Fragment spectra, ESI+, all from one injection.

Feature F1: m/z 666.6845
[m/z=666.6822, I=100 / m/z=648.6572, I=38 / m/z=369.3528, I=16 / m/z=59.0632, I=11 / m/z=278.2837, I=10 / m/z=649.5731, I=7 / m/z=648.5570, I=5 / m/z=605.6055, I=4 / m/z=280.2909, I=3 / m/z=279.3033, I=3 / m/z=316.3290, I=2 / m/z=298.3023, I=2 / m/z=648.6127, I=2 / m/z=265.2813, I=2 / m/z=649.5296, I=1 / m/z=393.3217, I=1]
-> Reads as inorganic or metal-containing ion. A better scan would help confirm this. (p = 0.78). RT = 9.0 min

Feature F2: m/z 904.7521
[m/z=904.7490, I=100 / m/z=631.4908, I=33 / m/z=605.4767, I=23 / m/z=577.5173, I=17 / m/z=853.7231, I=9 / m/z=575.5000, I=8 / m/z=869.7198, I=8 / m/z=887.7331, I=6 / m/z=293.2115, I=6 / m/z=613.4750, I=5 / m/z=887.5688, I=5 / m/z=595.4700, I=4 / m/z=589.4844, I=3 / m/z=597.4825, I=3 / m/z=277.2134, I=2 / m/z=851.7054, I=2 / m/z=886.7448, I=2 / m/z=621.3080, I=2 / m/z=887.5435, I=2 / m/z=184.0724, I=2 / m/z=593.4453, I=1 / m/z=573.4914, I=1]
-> Losses from the precursor: NH3 to 887.7331, H2O + NH3 to 869.7198. No formula scored well. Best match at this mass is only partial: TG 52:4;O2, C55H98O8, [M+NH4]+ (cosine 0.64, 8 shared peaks). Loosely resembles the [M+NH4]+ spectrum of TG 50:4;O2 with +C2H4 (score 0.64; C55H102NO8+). RT = 9.0 min

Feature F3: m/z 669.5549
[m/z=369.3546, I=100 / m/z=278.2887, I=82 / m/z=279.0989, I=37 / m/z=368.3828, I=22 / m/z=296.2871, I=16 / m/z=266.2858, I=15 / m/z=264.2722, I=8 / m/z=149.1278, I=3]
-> Best ion formula, uncertain: C45H74NaO2+. This ion alone may not settle the call. RT = 9.1 min

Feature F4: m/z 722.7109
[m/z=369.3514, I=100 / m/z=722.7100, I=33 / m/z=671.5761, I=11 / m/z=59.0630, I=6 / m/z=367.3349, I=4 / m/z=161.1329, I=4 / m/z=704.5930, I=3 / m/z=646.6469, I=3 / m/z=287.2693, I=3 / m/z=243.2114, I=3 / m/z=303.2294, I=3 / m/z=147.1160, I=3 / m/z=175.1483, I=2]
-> Ranked ion formulas (unconfirmed): C50H92NO+ 0.17. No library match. RT = 9.1 min

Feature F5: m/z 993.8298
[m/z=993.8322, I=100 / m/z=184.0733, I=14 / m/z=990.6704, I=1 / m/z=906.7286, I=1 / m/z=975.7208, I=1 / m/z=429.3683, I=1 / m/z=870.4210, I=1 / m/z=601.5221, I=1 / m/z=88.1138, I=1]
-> Best ion formula, uncertain: C59H114N2O7P+. (p = 0.81). RT = 9.2 min.
Peaks:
184.0733 = C5H15NO4P+
429.3683 = C24H49N2O4+
906.7286 = C54H101NO7P+ (loss of C5H13N)
993.8322 = C59H114N2O7P+ (precursor)

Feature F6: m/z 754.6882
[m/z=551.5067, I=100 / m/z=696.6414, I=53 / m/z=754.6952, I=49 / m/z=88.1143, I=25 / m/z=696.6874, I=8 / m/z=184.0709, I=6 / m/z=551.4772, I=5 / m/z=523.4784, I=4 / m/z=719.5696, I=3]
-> C46H92NO6+; most likely C46H88O6 as [M+NH4]+. No structure assigned. Class: Glycerolipids. A better scan would help confirm this. (p = 0.92). RT = 9.2 min.
Peaks:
551.5067 = C35H67O4+
696.6874 = C44H90NO4+ (loss of C2H2O2)
754.6952 = C46H92NO6+ (precursor)

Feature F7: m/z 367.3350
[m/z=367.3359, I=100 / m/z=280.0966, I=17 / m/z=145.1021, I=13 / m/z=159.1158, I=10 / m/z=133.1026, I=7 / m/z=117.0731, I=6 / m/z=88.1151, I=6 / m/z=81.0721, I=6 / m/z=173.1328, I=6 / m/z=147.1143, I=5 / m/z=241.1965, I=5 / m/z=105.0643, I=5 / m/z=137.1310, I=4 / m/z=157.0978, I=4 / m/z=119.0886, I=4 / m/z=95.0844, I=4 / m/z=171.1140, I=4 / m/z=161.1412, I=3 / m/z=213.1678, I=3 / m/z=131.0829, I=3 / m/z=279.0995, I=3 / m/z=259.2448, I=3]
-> Best ion formula, uncertain: C27H43+. RT = 9.2 min

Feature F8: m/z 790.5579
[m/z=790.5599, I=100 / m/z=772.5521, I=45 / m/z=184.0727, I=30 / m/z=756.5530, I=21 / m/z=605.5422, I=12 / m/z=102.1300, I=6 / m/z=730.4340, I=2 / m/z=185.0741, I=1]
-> Best ion formula, uncertain: C42H81NO10P+. (p = 0.69). RT = 9.3 min.
Peaks:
184.0727 = C5H15NO4P+
772.5521 = C42H79NO9P+ (loss of H2O)
790.5599 = C42H81NO10P+ (precursor)

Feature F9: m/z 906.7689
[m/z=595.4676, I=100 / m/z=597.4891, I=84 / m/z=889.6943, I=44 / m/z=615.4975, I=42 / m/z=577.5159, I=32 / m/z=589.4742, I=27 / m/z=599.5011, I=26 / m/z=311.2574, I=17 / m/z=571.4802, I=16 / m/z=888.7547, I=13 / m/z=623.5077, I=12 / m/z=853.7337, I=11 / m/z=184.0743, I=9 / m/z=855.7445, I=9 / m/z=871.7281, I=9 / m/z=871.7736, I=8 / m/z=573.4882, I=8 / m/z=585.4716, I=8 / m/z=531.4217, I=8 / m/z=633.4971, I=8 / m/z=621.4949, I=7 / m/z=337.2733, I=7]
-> Ion formula C55H104NO8+; adduct and structure open. A better scan would help confirm this. RT = 9.3 min

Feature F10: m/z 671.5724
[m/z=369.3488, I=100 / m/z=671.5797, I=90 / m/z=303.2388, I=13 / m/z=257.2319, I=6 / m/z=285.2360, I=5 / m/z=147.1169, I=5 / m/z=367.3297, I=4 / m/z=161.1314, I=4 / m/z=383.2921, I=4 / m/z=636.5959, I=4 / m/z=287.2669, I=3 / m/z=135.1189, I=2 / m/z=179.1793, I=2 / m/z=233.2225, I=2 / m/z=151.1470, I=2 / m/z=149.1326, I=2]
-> Best ion formula, uncertain: C47H75O2+. A better scan would help confirm this. RT = 9.3 min

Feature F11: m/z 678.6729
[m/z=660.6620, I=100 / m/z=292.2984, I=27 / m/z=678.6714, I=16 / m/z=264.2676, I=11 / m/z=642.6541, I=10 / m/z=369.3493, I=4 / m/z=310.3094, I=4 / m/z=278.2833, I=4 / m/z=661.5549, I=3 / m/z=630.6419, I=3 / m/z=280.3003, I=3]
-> Tentatively the lipid Cer 44:1;O2 (C44H87NO3, [M+H]+). (p = 0.65). RT = 9.3 min.
Peaks:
264.2676 = C18H34N+
278.2833 = C19H36N+
292.2984 = C20H38N+
310.3094 = C20H40NO+
642.6541 = C44H84NO+ (loss of 2 H2O)
660.6620 = C44H86NO2+ (loss of H2O)
678.6714 = C44H88NO3+ (precursor)

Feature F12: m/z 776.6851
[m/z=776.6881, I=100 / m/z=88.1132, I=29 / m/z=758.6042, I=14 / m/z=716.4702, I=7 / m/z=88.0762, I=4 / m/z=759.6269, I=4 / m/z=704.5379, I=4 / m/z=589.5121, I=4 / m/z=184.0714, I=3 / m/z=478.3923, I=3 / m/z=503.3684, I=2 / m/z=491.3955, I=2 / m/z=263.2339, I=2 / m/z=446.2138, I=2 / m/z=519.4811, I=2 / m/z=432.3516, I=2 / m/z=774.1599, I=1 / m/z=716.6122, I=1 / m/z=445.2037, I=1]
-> Fragments with one fitting formula: 88.1132 C5H14N+, 88.0762 C4H10NO+. No formula scored well. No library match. RT = 9.3 min

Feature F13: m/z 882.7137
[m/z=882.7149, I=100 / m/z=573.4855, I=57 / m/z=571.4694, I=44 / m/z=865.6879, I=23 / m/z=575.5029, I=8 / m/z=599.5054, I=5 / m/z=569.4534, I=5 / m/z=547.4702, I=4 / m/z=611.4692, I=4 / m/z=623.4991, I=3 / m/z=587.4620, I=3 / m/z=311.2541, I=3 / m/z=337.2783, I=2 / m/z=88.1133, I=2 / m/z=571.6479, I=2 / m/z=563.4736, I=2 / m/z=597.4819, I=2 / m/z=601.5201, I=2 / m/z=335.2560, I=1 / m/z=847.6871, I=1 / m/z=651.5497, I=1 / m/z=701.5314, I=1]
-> C55H96NO7+; most likely C55H92O7 as [M+NH4]+. No structure assigned. Class: Glycerolipids. (p = 0.73). RT = 9.4 min.
Peaks:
547.4702 = C35H63O4+
569.4534 = C37H61O4+
571.4694 = C37H63O4+
573.4855 = C37H65O4+
575.5029 = C37H67O4+
599.5054 = C39H67O4+
611.4692 = C39H63O5+
865.6879 = C55H93O7+ (loss of NH3)
882.7149 = C55H96NO7+ (precursor)

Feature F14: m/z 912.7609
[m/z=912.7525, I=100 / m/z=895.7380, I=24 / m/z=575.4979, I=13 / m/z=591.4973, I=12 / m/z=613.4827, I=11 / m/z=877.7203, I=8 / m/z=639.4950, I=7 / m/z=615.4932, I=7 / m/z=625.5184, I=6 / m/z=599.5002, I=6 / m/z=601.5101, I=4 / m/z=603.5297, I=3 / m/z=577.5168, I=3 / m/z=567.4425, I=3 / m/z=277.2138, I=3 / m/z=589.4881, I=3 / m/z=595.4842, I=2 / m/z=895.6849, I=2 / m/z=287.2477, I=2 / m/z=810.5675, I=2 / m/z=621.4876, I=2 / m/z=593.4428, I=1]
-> Losses from the precursor: NH3 to 895.7380. No formula scored well. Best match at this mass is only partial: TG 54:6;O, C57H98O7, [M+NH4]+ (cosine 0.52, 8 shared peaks). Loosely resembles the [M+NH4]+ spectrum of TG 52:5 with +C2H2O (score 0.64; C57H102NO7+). RT = 9.4 min

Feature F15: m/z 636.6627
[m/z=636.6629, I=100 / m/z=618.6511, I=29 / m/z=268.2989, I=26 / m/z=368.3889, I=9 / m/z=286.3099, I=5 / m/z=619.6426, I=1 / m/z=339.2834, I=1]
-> Ion formula C42H86NO2+; adduct and structure open. (p = 1.00). RT = 9.4 min.
Peaks:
268.2989 = C18H38N+
286.3099 = C18H40NO+
368.3889 = C24H50NO+
619.6426 = C42H83O2+ (loss of NH3)

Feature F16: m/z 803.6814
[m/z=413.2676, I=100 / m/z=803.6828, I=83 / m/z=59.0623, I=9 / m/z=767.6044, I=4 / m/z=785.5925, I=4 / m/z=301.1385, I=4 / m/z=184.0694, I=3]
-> Best ion formula, uncertain: C49H91N2O6+. This ion alone may not settle the call. (p = 0.85). RT = 9.4 min

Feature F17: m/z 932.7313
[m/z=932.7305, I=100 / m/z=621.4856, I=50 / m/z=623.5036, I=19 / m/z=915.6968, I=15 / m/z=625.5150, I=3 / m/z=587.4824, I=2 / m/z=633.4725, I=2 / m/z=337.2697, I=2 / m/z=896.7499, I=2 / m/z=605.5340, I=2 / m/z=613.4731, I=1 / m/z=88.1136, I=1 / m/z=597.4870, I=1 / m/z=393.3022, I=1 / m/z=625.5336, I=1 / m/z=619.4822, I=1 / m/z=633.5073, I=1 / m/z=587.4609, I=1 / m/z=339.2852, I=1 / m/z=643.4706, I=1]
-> Best ion formula, uncertain: C59H98NO7+. (p = 0.59). RT = 9.4 min.
Peaks:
587.4824 = C41H63O2+
621.4856 = C41H65O4+
623.5036 = C41H67O4+
633.4725 = C38H65O7+
932.7305 = C59H98NO7+ (precursor)

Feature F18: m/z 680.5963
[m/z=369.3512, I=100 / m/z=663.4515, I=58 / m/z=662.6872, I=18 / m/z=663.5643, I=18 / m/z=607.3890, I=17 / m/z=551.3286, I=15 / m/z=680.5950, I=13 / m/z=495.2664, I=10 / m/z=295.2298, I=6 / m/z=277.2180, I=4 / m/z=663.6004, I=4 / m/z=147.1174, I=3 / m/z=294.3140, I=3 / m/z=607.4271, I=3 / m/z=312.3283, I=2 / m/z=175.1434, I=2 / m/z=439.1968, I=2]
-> Ion formula C45H78NO3+; adduct and structure open. A better scan would help confirm this. RT = 9.4 min

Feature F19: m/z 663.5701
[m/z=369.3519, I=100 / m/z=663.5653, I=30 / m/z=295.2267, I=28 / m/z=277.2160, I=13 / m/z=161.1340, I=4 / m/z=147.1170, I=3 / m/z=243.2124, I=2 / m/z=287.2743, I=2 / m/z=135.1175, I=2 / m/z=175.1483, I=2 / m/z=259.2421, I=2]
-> C45H75O3+; most likely C45H74O3 as [M+H]+. No structure assigned. Class: Steroids and steroid derivatives. (p = 1.00). RT = 9.5 min.
Peaks:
277.2160 = C18H29O2+
295.2267 = C18H31O3+
369.3519 = C27H45+
663.5653 = C45H75O3+ (precursor)
Possible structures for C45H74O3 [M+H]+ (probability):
CCCCCc1oc(CCCCCCC(=O)OC2CCC3(C)C(=CCC4C3CCC3(C)C(C(C)CCCC(C)C)CCC43)C2)c(C)c1C 14%
not listed 86%

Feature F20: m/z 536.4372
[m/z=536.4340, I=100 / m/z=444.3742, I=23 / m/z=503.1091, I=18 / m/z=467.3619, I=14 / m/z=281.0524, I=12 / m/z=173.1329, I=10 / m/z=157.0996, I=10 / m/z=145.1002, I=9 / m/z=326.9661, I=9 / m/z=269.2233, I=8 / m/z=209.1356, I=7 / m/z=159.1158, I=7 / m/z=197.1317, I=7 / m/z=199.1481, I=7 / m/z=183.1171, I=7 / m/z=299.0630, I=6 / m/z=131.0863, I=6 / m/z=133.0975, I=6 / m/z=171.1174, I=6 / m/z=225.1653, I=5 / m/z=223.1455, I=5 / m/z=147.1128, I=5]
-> Fragments with one fitting formula: 173.1329 C13H17+, 171.1174 C13H15+, 147.1128 C6H15N2O2+, 131.0863 C10H11+. No formula scored well. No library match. RT = 9.5 min

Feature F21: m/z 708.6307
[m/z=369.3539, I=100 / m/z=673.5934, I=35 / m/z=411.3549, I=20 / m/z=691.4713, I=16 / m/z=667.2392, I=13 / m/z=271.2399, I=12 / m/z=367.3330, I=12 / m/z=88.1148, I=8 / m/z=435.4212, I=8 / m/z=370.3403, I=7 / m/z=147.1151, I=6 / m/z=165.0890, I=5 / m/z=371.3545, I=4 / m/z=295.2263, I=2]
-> C47H82NO3+; most likely C47H78O3 as [M+NH4]+. No structure assigned. A better scan would help confirm this. (p = 0.73). RT = 9.5 min.
Peaks:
369.3539 = C27H45+
435.4212 = C29H55O2+
673.5934 = C47H77O2+ (loss of H2O + NH3)
Possible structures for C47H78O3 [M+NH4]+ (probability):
CCCCCc1oc(CCCCCCCCC(=O)OC2CCC3(C)C(=CCC4C3CCC3(C)C(C(C)CCCC(C)C)CCC43)C2)c(C)c1C 5%
CCCCCCc1cc(C)c(CCCCCCCCC(=O)OC2CCC3(C)C(=CCC4C3CCC3(C)C(C(C)CCCC(C)C)CCC43)C2)o1 4%
CCCc1oc(CCCCCCCCCCC(=O)OC2CCC3(C)C(=CCC4C3CCC3(C)C(C(C)CCCC(C)C)CCC43)C2)c(C)c1C 3%
not listed 88%

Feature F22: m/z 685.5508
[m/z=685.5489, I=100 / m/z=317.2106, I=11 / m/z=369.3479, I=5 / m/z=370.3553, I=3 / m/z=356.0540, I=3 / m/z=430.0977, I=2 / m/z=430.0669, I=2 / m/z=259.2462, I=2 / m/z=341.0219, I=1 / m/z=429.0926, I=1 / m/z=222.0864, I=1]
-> Probably CE 18:3;O, C45H74O3, as [M+Na]+. (p = 0.74). RT = 9.6 min

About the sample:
Species: Homo sapiens
Material: plasma
Time: visit 4
Clinical group: metabolic syndrome
Study: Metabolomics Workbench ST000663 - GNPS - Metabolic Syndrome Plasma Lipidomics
